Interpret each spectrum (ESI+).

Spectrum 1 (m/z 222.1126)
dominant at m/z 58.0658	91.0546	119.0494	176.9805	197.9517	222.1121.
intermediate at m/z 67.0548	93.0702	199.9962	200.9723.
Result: Best ion formula, uncertain: C12H16NO3+. This scan alone may not settle the call. Estimated probability 0.86. Elutes at 118 s.
Peak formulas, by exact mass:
- 222.1121: C12H16NO3+ precursor
- 119.0494: C8H7O+ (C4H9NO2 lost)
- 93.0702: C7H9+ (C5H7NO3 lost)
- 91.0546: C7H7+ (C5H9NO3 lost)
- 67.0548: C5H7+ (C7H9NO3 lost)
- 58.0658: C3H8N+ (C9H8O3 lost)

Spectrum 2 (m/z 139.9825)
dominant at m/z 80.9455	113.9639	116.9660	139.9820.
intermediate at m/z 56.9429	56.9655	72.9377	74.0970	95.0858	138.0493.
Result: Reads as inorganic or metal-containing ion. Estimated probability 0.80. Elutes at 124 s.

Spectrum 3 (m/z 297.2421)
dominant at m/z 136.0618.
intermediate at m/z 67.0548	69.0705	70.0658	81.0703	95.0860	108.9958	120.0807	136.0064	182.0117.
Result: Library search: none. No formula scored well. Low-mass fragments fit 95.0860 C7H11+, 81.0703 C6H9+, 70.0658 C4H8N+, 69.0705 C5H9+, 67.0548 C5H7+. Elutes at 116 s.

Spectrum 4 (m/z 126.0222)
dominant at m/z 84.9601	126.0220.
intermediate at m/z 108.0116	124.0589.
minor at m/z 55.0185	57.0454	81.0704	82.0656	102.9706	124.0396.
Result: Ion formula C2H8NO3S+; adduct and structure open. Much of the strong signal is not assigned to this ion. Elutes at 116 s.

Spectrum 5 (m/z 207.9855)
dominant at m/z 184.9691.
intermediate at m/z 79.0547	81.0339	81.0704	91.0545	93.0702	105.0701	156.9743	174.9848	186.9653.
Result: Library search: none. No formula scored well. Elutes at 117 s.

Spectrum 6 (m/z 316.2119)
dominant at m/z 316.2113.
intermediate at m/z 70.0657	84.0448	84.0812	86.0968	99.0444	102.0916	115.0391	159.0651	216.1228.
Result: Likely formula C16H29NO5 ([M+H]+, ion C16H30NO5+). Estimated probability 0.85. Elutes at 120 s.
Peak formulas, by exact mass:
- 316.2113: C16H30NO5+ precursor
- 216.1228: C10H18NO4+ (C6H12O lost)
- 159.0651: C7H11O4+ (C9H19NO lost)
- 115.0391: C5H7O3+
- 102.0916: C5H12NO+
- 99.0444: C5H7O2+
- 86.0968: C5H12N+
- 84.0812: C5H10N+
- 84.0448: C4H6NO+
- 70.0657: C4H8N+
Candidates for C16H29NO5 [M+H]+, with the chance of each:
- COC(=O)CCC(=O)OCCN1C(C)(C)CC(O)CC1(C)C 0.48
- C=C(CC(=O)OC)OOCCN1C(C)(C)CC(O)CC1(C)C 0.12
- something else 0.40

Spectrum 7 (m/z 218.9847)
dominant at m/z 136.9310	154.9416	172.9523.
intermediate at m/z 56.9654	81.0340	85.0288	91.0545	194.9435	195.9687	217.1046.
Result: Reads as inorganic or metal-containing ion. Estimated probability 0.80. Elutes at 125 s.

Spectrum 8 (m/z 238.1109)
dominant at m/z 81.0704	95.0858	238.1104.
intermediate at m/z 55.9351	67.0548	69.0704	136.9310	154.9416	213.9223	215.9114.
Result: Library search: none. No formula scored well. Low-mass fragments fit 95.0858 C7H11+, 81.0704 C6H9+, 69.0704 C5H9+, 67.0548 C5H7+. Elutes at 116 s.

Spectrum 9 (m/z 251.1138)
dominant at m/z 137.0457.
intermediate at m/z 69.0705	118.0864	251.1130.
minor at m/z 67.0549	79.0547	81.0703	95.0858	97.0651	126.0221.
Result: Best ion formula, uncertain: C11H15N4O3+. This scan alone may not settle the call. Estimated probability 0.64. Elutes at 116 s.
Peak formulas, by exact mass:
- 251.1130: C11H15N4O3+ precursor
- 137.0457: C5H5N4O+ (C6H10O2 lost)
- 118.0864: C5H12NO2+ (C6H3N3O lost)
- 97.0651: C6H9O+ (C5H6N4O2 lost)
- 95.0858: C7H11+ (C4H4N4O3 lost)
- 81.0703: C6H9+ (C5H6N4O3 lost)
- 79.0547: C6H7+ (C5H8N4O3 lost)
- 69.0705: C5H9+ (C6H6N4O3 lost)
- 67.0549: C5H7+ (C6H8N4O3 lost)

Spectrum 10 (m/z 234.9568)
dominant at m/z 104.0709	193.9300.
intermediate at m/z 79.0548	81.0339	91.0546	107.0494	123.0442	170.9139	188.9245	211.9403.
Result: Reads as inorganic or metal-containing ion. This scan alone may not settle the call. Estimated probability 0.78. Elutes at 123 s.

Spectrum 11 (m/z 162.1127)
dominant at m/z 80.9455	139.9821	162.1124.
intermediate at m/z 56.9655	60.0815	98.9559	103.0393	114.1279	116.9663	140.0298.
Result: Ion formula C7H16NO3+; adduct and structure open. Much of the strong signal is not assigned to this ion. Elutes at 124 s.

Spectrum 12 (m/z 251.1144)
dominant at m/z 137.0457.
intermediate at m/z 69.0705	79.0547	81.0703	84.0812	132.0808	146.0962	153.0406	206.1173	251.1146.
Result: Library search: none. Formula candidates: C11H15N4O3+ (score 0.19, explains 96%). Low-mass fragments fit 146.0962 C10H12N+, 132.0808 C9H10N+, 84.0812 C5H10N+, 81.0703 C6H9+, 79.0547 C6H7+, 69.0705 C5H9+. Elutes at 126 s.

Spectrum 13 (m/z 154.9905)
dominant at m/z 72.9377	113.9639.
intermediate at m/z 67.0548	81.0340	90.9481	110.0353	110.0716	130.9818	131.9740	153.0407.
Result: Reads as iron adduct ion (FeC4H7N2O+). This scan alone may not settle the call. Estimated probability 0.92. Elutes at 121 s.

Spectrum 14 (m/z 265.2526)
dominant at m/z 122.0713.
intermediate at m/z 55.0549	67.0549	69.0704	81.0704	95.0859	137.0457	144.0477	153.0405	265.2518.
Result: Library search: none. No formula scored well. Low-mass fragments fit 95.0859 C7H11+, 81.0704 C6H9+, 69.0704 C5H9+, 67.0549 C5H7+, 55.0549 C4H7+. Elutes at 117 s.

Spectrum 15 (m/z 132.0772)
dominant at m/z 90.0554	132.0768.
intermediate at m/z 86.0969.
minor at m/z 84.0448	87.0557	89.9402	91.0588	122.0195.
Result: Likely Creatine, CN(CC(=O)O)C(=N)N (C4H9N3O2, [M+H]+). Estimated probability 0.81. Elutes at 125 s.
Peak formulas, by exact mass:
- 132.0768: C4H10N3O2+ precursor
- 90.0554: C3H8NO2+ (CH2N2 lost)
- 87.0557: C3H7N2O+ (CH3NO lost)
Candidates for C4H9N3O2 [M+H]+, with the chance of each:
- Creatine, CN(CC(=O)O)C(=N)N 0.81
- something else 0.19

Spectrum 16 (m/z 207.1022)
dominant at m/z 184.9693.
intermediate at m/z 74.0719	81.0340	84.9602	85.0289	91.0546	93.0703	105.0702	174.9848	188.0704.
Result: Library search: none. No formula scored well. Low-mass fragments fit 105.0702 C8H9+, 93.0703 C7H9+, 91.0546 C7H7+, 85.0289 C4H5O2+, 81.0340 C5H5O+, 74.0719 C2H8N3+. Elutes at 122 s.

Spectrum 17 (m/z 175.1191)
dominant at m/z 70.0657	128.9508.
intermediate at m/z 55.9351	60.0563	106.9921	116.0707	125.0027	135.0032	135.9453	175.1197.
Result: Tentatively Arginine, NC(N)=NCCCC(N)C(=O)O (C6H14N4O2, [M+H]+). Much of the strong signal is not assigned to this ion. Elutes at 118 s.

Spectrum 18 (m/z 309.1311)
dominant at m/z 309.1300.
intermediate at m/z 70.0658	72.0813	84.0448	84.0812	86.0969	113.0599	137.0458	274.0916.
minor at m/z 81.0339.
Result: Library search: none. No formula scored well. Low-mass fragments fit 113.0599 C6H9O2+, 86.0969 C5H12N+, 84.0812 C5H10N+, 84.0448 C4H6NO+, 81.0339 C5H5O+, 72.0813 C4H10N+, 70.0658 C4H8N+. Elutes at 122 s.

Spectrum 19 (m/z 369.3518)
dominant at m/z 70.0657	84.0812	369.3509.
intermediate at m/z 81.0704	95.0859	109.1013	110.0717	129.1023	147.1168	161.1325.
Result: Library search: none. No formula scored well. Low-mass fragments fit 161.1325 C12H17+, 147.1168 C11H15+, 110.0717 C5H8N3+, 109.1013 C8H13+, 95.0859 C7H11+, 84.0812 C5H10N+, 81.0704 C6H9+, 70.0657 C4H8N+. Elutes at 120 s.

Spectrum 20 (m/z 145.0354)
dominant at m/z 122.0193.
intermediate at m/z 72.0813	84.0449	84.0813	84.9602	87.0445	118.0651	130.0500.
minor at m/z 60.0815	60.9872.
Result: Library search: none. No formula scored well. Elutes at 119 s.

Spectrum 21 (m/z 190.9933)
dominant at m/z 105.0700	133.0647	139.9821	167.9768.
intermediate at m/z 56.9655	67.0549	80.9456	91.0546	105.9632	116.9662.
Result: Reads as inorganic or metal-containing ion. This scan alone may not settle the call. Estimated probability 0.78. Elutes at 117 s.

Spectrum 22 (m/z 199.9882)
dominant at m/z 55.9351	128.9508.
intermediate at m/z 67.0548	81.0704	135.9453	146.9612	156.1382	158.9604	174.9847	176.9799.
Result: Reads as inorganic or metal-containing ion. Estimated probability 0.80. Elutes at 123 s.

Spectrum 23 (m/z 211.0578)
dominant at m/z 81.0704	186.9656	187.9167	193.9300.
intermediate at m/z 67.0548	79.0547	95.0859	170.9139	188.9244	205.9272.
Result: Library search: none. No formula scored well. Low-mass fragments fit 81.0704 C6H9+, 79.0547 C6H7+, 67.0548 C5H7+. Elutes at 118 s.

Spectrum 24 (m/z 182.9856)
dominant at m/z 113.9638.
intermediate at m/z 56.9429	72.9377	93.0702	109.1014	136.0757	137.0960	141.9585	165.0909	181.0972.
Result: Reads as inorganic or metal-containing ion. Estimated probability 0.80. Elutes at 124 s.

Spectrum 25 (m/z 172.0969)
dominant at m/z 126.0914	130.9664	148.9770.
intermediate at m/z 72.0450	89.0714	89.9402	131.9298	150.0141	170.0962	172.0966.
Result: Ion formula C8H14NO3+; adduct and structure open. This scan alone may not settle the call. Much of the strong signal is not assigned to this ion. Elutes at 117 s.

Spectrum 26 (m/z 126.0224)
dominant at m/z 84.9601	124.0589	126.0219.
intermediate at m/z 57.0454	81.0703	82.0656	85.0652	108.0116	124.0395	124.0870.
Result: Ion formula C2H8NO3S+; adduct and structure open. Much of the strong signal is not assigned to this ion. Elutes at 127 s.

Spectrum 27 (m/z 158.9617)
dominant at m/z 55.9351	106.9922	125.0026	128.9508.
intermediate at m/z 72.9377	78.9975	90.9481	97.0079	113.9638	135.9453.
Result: Reads as inorganic or metal-containing ion. Estimated probability 0.80. Elutes at 123 s.

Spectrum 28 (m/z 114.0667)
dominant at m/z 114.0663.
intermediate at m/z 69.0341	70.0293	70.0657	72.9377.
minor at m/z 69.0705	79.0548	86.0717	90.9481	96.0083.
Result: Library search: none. No formula scored well. Neutral losses: CO to 86.0717. Low-mass fragments fit 70.0657 C4H8N+, 70.0293 C3H4NO+, 69.0705 C5H9+, 69.0341 C4H5O+. Elutes at 126 s.

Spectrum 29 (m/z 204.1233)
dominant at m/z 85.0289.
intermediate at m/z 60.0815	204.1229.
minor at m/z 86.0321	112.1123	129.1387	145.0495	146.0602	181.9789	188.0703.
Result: Best ion formula, uncertain: C9H18NO4+. Estimated probability 0.87. Elutes at 119 s.
Peak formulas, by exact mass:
- 204.1229: C9H18NO4+ precursor
- 145.0495: C6H9O4+ (C3H9N lost)
- 112.1123: C7H14N+ (C2H4O4 lost)
- 85.0289: C4H5O2+ (C5H13NO2 lost)
- 60.0815: C3H10N+ (C6H8O4 lost)

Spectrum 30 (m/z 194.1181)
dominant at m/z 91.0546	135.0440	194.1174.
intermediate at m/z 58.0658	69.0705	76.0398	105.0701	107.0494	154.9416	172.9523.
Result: Best ion formula, uncertain: C11H16NO2+. This scan alone may not settle the call. Estimated probability 0.78. Elutes at 123 s.
Peak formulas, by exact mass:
- 194.1174: C11H16NO2+ precursor
- 135.0440: C8H7O2+ (C3H9N lost)
- 107.0494: C7H7O+ (C4H9NO lost)
- 105.0701: C8H9+ (C3H7NO2 lost)
- 91.0546: C7H7+ (C4H9NO2 lost)
- 76.0398: C2H6NO2+ (C9H10 lost)
- 69.0705: C5H9+ (C6H7NO2 lost)
- 58.0658: C3H8N+ (C8H8O2 lost)

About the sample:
Organism or sample type: Mus musculus
Instrument: Q Exactive
Material: heart slices
Latitude and longitude as deposited: 35.19 N, 97.44 W
Method: C8 column, positive mode, Q Exactive
Treatment: carnitine
Extract: methanol-water (1:1)
Study: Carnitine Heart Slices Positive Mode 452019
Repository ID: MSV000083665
